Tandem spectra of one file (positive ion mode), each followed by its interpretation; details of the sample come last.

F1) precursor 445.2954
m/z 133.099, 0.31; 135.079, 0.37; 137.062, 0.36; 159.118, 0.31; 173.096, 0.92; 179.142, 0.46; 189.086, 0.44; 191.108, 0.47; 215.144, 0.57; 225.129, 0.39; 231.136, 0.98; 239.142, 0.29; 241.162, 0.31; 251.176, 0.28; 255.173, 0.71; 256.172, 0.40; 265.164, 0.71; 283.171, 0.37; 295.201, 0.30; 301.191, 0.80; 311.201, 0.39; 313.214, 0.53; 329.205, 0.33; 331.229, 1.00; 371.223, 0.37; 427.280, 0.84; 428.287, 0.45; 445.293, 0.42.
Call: Best ion formula, uncertain: C27H41O5+. Estimated probability 0.80. RT = 194 s.
Assigned peaks: 135.079 = C9H11O+ | 173.096 = C12H13O+ | 179.142 = C12H19O+ | 191.108 = C12H15O2+ | 215.144 = C15H19O+ | 231.136 = C15H19O2+ | 239.142 = C17H19O+ | 255.173 = C18H23O+ loss of C9H18O4 | 283.171 = C19H23O2+ loss of C8H18O3 | 311.201 = C21H27O2+ loss of C6H14O3 | 313.214 = C21H29O2+ loss of C6H12O3 | 331.229 = C21H31O3+ loss of C6H10O2 | 371.223 = C23H31O4+ loss of C4H10O | 445.293 = C27H41O5+ precursor

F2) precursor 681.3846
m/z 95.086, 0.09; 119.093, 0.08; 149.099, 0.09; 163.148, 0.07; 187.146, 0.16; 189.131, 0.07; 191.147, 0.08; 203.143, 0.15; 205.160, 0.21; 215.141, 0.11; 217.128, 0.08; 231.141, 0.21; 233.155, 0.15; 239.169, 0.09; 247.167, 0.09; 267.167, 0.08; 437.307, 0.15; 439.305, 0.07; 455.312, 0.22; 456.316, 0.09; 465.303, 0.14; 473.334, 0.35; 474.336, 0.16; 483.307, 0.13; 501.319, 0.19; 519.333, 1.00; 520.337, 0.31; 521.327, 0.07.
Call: [M+H]+ of C36H56O12; a weak lead is CC1(C)CCC2(C(=O)OC3OC(CO)C(O)C(O)C3O)CCC3(C)C(=CCC4C5(C)CC(O)C(O)C(C)(OC=O)C5CCC43C)C2C1O or something close to it. Estimated probability 0.51. RT = 198 s.
Assigned peaks: 95.086 = C7H11+ | 163.148 = C12H19+ | 203.143 = C14H19O+ | 205.160 = C14H21O+ | 215.141 = C15H19O+ | 233.155 = C15H21O2+ | 247.167 = C16H23O2+ | 439.305 = C25H43O6+ | 455.312 = C29H43O4+ | 465.303 = C23H45O9+ | 483.307 = C30H43O5+ loss of C6H14O7 | 501.319 = C30H45O6+ loss of C6H12O6 | 519.333 = C30H47O7+ loss of C6H10O5

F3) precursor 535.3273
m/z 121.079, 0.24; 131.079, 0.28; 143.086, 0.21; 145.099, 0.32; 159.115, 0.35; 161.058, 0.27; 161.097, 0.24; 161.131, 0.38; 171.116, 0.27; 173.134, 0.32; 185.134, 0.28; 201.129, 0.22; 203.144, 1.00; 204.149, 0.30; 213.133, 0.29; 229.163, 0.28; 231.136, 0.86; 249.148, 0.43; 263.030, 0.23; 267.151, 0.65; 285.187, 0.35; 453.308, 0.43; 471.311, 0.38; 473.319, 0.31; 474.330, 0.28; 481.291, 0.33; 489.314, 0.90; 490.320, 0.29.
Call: Best ion formula, uncertain: C30H47O8+. RT = 199 s

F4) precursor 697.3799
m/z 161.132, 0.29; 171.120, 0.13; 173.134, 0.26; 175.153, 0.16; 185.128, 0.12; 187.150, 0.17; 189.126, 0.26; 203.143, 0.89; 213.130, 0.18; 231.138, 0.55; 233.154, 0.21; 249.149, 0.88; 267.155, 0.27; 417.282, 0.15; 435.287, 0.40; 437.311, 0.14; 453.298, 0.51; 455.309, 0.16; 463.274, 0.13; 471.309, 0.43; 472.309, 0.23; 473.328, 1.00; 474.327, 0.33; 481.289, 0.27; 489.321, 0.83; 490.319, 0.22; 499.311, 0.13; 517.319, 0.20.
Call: Best ion formula, uncertain: C36H57O13+. A better scan would help confirm this. Estimated probability 0.85. RT = 200 s.
Chance of each structure for C36H56O13 [M+H]+: CC1CCC2(C(=O)OC3OC(CO)C(O)C(O)C3O)CCC3(C)C(=CCC4C5(C)CC(O)C(O)C(CO)(C(=O)O)C5CCC43C)C2C1(C)O 0.11 | something else 0.89
Assigned peaks: 161.132 = C12H17+ | 189.126 = C13H17O+ | 203.143 = C14H19O+ | 231.138 = C15H19O2+ | 233.154 = C15H21O2+ | 249.149 = C15H21O3+ | 417.282 = C22H41O7+ | 437.311 = C22H45O8+ | 453.298 = C29H41O4+ | 471.309 = C29H43O5+ | 473.328 = C29H45O5+ | 489.321 = C29H45O6+ | 499.311 = C23H47O11+ loss of C13H10O2

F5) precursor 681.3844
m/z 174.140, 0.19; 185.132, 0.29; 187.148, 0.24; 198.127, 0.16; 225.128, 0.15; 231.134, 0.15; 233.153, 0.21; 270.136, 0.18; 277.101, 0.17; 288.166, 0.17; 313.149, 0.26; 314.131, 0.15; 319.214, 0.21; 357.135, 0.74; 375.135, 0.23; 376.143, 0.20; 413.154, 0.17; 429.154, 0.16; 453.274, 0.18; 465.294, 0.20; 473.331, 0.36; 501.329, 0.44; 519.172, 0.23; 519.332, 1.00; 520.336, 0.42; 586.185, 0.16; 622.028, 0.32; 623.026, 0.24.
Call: Best ion formula, uncertain: C36H57O12+. RT = 200 s

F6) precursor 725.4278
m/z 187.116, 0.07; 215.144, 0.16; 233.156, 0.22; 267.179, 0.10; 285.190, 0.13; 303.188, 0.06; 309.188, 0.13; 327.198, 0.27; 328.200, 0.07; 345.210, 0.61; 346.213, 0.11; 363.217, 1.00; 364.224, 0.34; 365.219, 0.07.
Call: Best ion formula, uncertain: C42H61O10+. A better scan would help confirm this. Estimated probability 0.84. RT = 203 s.
Assigned peaks: 215.144 = C15H19O+ | 267.179 = C12H27O6+ | 309.188 = C14H29O7+ | 327.198 = C14H31O8+ | 363.217 = C21H31O5+

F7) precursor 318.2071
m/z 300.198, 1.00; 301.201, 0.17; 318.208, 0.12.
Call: Best ion formula, uncertain: C19H28NO3+. A better scan would help confirm this. Estimated probability 0.75. RT = 204 s.
Assigned peaks: 300.198 = C19H26NO2+ loss of H2O | 318.208 = C19H28NO3+ precursor

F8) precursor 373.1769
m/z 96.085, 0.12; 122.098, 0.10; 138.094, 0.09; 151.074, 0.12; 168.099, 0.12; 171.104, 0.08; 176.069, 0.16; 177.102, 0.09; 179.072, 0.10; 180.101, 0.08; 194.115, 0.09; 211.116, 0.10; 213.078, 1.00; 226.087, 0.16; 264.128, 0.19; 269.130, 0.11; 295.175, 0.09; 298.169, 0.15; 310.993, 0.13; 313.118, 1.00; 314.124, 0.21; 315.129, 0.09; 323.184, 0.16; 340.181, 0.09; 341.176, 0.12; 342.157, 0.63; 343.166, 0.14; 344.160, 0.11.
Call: Mass differences fit CH2O to 343.166. No confident formula. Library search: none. RT = 206 s

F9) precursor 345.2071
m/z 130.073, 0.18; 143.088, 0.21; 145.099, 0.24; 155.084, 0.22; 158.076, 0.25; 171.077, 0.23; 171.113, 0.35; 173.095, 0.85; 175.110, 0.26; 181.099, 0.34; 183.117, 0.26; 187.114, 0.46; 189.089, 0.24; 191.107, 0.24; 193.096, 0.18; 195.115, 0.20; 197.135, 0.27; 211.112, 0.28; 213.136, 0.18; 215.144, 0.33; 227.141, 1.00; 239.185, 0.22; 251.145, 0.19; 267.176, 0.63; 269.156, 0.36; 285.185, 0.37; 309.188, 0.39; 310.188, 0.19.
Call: Ion formula C21H29O4+; adduct and structure open. RT = 207 s

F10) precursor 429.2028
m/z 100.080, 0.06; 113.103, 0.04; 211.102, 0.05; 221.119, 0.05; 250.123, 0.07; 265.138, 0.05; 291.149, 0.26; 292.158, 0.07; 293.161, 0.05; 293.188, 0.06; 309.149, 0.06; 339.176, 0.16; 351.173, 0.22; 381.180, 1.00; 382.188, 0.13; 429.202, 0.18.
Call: No confident formula. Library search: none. RT = 207 s

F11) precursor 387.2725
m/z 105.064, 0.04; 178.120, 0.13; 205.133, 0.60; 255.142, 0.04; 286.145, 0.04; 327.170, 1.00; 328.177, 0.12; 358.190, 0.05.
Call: Ion formula C20H36N4NaO2+; adduct and structure open. A better scan would help confirm this. Much of the strong signal is not assigned to this ion. RT = 212 s

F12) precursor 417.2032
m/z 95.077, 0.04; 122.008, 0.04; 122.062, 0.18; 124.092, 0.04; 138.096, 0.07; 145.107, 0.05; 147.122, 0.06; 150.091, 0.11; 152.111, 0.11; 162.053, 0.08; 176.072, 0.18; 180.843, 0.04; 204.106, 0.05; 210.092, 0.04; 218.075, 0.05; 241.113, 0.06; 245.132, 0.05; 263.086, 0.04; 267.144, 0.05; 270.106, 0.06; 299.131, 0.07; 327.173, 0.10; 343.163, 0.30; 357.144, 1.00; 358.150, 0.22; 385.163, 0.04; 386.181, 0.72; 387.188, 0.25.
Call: Likely formula C22H28N2O6 ([M+H]+, ion C22H29N2O6+). Class: Gelsemium alkaloids. Estimated probability 0.84. RT = 222 s.
Assigned peaks: 122.008 = C2H4NO5+ | 150.091 = C9H12NO+ | 210.092 = C14H12NO+ | 245.132 = C19H17+ loss of C3H12N2O6 | 343.163 = C19H23N2O4+ loss of C3H6O2 | 357.144 = C19H21N2O5+ loss of C3H8O

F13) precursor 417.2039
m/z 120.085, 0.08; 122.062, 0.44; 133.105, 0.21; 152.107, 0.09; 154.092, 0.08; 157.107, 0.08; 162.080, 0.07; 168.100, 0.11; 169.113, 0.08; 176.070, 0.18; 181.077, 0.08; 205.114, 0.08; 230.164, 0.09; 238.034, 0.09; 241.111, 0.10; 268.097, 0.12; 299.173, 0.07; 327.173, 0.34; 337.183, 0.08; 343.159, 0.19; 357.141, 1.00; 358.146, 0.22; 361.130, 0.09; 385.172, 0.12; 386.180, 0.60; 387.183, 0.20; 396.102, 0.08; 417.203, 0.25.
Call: Likely formula C22H28N2O6 ([M+H]+, ion C22H29N2O6+). A better scan would help confirm this. Estimated probability 0.78. RT = 222 s.
Assigned peaks: 152.107 = C9H14NO+ | 176.070 = C10H10NO2+ | 181.077 = C12H9N2+ | 238.034 = C10H8NO6+ loss of C12H21N | 268.097 = C16H14NO3+ loss of C6H15NO3 | 357.141 = C19H21N2O5+ loss of C3H8O | 385.172 = C21H25N2O5+ loss of CH4O | 417.203 = C22H29N2O6+ precursor

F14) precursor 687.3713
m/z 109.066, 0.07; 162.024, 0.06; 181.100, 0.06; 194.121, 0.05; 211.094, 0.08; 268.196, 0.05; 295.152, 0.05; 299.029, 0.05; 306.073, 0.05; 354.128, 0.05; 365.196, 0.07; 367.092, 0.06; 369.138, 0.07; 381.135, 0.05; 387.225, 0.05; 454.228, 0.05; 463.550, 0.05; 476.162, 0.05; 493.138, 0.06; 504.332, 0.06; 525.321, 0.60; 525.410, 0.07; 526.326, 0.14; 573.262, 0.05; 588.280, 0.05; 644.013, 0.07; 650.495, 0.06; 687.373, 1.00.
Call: Best ion formula, uncertain: C36H56NaO11+. Estimated probability 0.77. RT = 227 s.
Chance of each structure for C36H56O11 [M+Na]+: Ilexsaponin A1, CC1CCC2(C(=O)OC3OC(CO)C(O)C(O)C3O)CCC3(C)C(=CCC4C5(C)CCC(O)C(C)(C(=O)O)C5CCC43C)C2C1(C)O 0.10 | something else 0.90
Assigned peaks: 109.066 = C7H9O+ | 211.094 = C9H16NaO4+ | 387.225 = C16H35O10+ | 573.262 = C29H42NaO10+ loss of C7H14O | 687.373 = C36H56NaO11+ precursor

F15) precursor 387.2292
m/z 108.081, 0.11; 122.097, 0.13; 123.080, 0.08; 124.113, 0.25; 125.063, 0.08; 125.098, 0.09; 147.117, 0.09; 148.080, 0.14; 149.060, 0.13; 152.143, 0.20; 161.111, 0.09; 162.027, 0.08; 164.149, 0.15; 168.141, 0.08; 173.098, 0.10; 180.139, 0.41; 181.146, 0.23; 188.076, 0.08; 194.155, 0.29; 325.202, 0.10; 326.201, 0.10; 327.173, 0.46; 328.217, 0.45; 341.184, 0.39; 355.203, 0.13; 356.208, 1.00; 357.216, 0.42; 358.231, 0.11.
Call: Mass differences fit CH4O to 355.203. By mass alone: 147.117 C11H15+, 124.113 C8H14N+, 122.097 C8H12N+, 108.081 C7H10N+. No confident formula. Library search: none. RT = 230 s

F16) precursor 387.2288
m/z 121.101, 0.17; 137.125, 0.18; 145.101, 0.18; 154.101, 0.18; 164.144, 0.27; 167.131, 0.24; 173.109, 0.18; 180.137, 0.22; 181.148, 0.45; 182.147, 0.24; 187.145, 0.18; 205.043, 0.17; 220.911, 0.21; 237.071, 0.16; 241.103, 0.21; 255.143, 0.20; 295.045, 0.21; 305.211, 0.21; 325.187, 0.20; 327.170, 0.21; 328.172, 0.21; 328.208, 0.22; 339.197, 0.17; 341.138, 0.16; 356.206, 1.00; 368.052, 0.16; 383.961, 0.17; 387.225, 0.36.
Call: By mass alone: 164.144 C11H18N+, 121.101 C9H13+. No confident formula. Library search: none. RT = 231 s

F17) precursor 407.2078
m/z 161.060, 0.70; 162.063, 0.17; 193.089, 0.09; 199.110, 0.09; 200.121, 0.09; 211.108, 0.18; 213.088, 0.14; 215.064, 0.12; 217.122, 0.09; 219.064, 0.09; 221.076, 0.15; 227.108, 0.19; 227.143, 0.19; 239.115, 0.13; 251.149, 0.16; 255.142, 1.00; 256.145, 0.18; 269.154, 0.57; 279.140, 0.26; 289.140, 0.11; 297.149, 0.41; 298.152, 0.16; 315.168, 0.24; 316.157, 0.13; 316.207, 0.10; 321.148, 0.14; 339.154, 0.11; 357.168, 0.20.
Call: Mass differences fit C6H12O6 to 227.143. No confident formula. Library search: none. RT = 234 s

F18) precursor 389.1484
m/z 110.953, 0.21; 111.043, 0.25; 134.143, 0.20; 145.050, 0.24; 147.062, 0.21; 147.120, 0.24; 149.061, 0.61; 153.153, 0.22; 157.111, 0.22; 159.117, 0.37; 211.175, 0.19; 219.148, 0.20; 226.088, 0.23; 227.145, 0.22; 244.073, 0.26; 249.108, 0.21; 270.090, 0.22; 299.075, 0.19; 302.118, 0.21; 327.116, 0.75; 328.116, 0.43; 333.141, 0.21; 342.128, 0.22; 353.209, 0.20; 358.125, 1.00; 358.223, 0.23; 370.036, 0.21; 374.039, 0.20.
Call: Ion formula C21H22N2NaO4+; adduct and structure open. Another ion of the same compound would help confirm this. RT = 237 s

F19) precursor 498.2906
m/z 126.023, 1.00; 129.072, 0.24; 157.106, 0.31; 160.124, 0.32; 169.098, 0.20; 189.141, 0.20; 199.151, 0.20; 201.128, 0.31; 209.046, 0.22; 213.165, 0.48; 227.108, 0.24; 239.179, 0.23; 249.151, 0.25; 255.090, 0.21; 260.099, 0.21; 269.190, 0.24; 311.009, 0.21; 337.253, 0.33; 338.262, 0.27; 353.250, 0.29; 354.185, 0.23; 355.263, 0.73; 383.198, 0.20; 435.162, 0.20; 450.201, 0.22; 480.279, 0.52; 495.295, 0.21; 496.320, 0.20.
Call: Best ion formula, uncertain: C26H44NO6S+. A better scan would help confirm this. Estimated probability 0.88. RT = 255 s.
Assigned peaks: 129.072 = C7H13S+ | 199.151 = C12H23S+ | 201.128 = C14H17O+ | 209.046 = C7H13O5S+ | 239.179 = C18H23+ | 249.151 = C12H25O3S+ | 255.090 = C9H19O6S+ | 269.190 = C19H25O+ | 353.250 = C21H37O2S+ loss of C5H7NO4 | 355.263 = C24H35O2+ loss of C2H9NO4S | 480.279 = C26H42NO5S+ loss of H2O

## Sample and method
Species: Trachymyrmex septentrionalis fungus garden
Mass spectrometer: maXis
Preparation in this study: Fungus garden extracted with DCM:MeOH 2:1; UPLC on Kinetex 1.7 um C18 column (50x2.1 mm) with maXis Q-TOF (Bruker) ESI MS/MS.
Extract: DCM:MeOH 2:1
Material: fungus garden
Method: C18 UHPLC, maXis Q-TOF ESI
Study: 20180213 NSF FGA metadata MassIVE
Tags: Fungus-growing Ants, Trachymyrmex septentrionalis
Accession: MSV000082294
